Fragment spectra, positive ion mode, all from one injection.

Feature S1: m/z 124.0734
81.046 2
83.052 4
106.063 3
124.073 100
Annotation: Ion formula probably C5H11NNaO+. Elutes at 8.5 min.

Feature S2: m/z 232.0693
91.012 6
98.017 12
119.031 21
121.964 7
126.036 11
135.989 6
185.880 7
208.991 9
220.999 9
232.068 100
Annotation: Unassigned. Elutes at 3.8 min.

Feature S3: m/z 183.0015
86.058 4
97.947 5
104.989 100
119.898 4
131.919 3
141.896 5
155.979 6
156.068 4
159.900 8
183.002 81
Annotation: Reads as inorganic or metal-containing ion. A better scan would help confirm this. Estimated probability 0.78. Elutes at 3.9 min.

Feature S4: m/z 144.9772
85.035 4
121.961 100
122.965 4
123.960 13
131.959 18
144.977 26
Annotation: Reads as inorganic or metal-containing ion. Estimated probability 0.80. Elutes at 9.6 min.

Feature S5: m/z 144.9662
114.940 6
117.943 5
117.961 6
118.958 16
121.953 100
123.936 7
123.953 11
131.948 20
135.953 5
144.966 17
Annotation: Reads as inorganic or metal-containing ion. Estimated probability 0.80. Elutes at 8.5 min.

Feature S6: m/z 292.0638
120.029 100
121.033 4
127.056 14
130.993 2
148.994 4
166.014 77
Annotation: Ranked ion formulas (unconfirmed): C14H14NO4S+ (77% of fragment height). Top candidate: [M+H]+ of C14H13NO4S. Assuming C14H14NO4S+: fragment formulas: 166.014 C7H4NO4+, 120.029 C3H6NO4+. Elutes at 3.9 min.

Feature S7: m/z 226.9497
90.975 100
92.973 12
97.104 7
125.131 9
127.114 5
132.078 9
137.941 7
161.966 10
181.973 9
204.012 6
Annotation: Likely salt cluster ion: C3H3O6Na4+. A better scan would help confirm this. Estimated probability 0.95. Elutes at 10.0 min.

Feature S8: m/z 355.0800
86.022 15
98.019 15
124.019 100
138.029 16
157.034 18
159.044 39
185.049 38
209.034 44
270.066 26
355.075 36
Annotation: Low-mass fragments fit 86.022 C3H4NO2+. Ranked ion formulas (unconfirmed): C11H19N2O9S+ (85% of fragment height). Elutes at 3.6 min.

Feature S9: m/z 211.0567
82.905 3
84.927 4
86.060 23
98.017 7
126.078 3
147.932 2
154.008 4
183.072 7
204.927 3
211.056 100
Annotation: Not annotated. Elutes at 4.1 min.

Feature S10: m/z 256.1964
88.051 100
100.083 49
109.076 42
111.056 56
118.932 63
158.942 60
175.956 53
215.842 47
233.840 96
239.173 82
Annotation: No annotation. Elutes at 6.2 min.

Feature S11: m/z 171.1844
99.054 4
99.982 7
100.111 100 C6H14N+ loss of C4H9N
101.116 10
124.111 4
128.127 4
130.949 5
139.989 4
152.125 3
171.184 18 C10H23N2+ precursor
Annotation: Composition C10H23N2+; not identified further. A better scan would help confirm this. Estimated probability 0.97. Elutes at 10.0 min.

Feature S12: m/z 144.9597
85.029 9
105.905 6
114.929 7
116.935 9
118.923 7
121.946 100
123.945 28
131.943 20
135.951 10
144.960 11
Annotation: Reads as inorganic or metal-containing ion. Estimated probability 0.80. Elutes at 7.9 min.

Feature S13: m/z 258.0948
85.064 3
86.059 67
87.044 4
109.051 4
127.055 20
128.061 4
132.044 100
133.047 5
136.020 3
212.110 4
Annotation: Low-mass fragments fit 86.059 C4H8NO+. Ranked ion formulas (unconfirmed): C11H16NO6+ (64% of fragment height). Elutes at 3.8 min.

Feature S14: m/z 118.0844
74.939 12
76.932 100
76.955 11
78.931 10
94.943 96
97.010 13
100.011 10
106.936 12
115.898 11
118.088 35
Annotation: Reads as inorganic or metal-containing ion. A better scan would help confirm this. Estimated probability 0.76. Elutes at 10.0 min.

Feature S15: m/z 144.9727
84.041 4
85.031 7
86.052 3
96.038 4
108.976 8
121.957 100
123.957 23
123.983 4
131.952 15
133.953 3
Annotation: Reads as inorganic or metal-containing ion. Estimated probability 0.80. Elutes at 9.0 min.

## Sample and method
Mass spectrometer: maXis 4G
Study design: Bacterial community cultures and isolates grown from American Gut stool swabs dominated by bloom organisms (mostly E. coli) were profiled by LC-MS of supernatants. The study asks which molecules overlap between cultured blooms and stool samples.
Sample metadata: run type: blank
Dataset: AMG Bloom Attack
